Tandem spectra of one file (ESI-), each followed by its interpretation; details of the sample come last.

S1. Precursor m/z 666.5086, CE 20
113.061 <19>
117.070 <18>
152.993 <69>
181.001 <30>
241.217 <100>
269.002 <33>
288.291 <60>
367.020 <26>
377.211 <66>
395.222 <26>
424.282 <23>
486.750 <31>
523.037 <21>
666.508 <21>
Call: No formula scored well. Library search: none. Observed at 23.0 min.

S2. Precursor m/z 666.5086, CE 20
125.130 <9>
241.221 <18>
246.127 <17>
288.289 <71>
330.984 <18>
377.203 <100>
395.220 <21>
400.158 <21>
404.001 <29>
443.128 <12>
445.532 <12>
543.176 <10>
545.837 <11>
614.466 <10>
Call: Ranked ion formulas (unconfirmed): C35H73NO8P- 0.33. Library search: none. Observed at 23.3 min.

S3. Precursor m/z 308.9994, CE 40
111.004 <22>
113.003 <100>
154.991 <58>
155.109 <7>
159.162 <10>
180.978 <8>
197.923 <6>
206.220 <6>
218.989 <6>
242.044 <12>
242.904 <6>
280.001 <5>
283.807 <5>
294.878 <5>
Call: Ion formula probably C14H10ClO4S-. Much of the strong signal is not assigned to this ion. Observed at 27.9 min.

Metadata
Acquired on: Agilent 6560 Ion Mobility
Method: negative mode, DDA, reversed phase lipidomics
Run type: pooled QC
Sample: chromatography: Reversed phase; Thermo Hypersil GOLD aQ (100 x 2.1mm,1.9um); material: Kidney
Study: Hypertonic stress promotes intracellular lipid accumulation via glutamine anaplerosis
